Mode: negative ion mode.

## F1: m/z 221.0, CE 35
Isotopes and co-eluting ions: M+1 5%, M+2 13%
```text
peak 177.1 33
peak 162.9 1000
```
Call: The ion is C8H5Cl2O3-. What was isolated is the M+2 isotope of that ion. Retention 1.5 min.

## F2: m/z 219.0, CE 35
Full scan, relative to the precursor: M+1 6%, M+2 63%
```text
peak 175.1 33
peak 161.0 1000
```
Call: Tentative composition C8H5Cl2O3-. A better scan would help confirm this. Retention 1.5 min.

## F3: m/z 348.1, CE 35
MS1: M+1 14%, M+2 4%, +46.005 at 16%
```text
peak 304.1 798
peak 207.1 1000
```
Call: [M-H]- of C16H19N3O4S; a weak lead is Ampicillin, CC1(C)SC2C(NC(=O)C(N)c3ccccc3)C(=O)N2C1C(=O)O or something close to it. A better scan would help confirm this. Confidence 0.54. Retention 1.5 min.
Candidates for C16H19N3O4S [M-H]-, with the chance of each: Ampicillin, CC1(C)SC2C(NC(=O)C(N)c3ccccc3)C(=O)N2C1C(=O)O: 0.54; Penicillin T, CC1(C)SC2C(NC(=O)Cc3ccc(N)cc3)C(=O)N2C1C(=O)O: 0.03; something else: 0.43

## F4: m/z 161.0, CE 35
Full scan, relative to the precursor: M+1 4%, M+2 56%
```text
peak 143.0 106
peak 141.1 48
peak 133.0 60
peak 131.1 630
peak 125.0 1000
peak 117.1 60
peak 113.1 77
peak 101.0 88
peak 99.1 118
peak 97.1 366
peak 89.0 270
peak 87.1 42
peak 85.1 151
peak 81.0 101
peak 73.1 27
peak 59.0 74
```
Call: Tentative composition C6H3Cl2O-. A better scan would help confirm this. Retention 1.5 min.

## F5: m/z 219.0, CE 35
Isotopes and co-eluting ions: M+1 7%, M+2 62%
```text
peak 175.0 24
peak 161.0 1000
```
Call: The ion is C8H5Cl2O3-. A better scan would help confirm this. Retention 1.5 min.

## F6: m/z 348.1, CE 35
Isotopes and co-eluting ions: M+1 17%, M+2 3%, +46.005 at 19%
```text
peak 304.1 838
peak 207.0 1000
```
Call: [M-H]- of C16H19N3O4S; a weak lead is Ampicillin, CC1(C)SC2C(NC(=O)C(N)c3ccccc3)C(=O)N2C1C(=O)O or something close to it. A better scan would help confirm this. Confidence 0.54. Retention 1.5 min.
Candidates for C16H19N3O4S [M-H]-, with the chance of each: Ampicillin, CC1(C)SC2C(NC(=O)C(N)c3ccccc3)C(=O)N2C1C(=O)O: 0.54; Penicillin T, CC1(C)SC2C(NC(=O)Cc3ccc(N)cc3)C(=O)N2C1C(=O)O: 0.03; something else: 0.43

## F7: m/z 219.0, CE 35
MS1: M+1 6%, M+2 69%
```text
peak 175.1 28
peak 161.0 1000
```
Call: The ion is C8H5Cl2O3-. A better scan would help confirm this. Retention 1.5 min.

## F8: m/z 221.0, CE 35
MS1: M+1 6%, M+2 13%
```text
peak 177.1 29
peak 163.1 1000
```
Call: The ion is C8H5Cl2O3-. What was isolated is the M+2 isotope of that ion. Retention 1.5 min.

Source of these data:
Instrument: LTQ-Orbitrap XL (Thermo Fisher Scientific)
Sample metadata: blank or medium control
Study: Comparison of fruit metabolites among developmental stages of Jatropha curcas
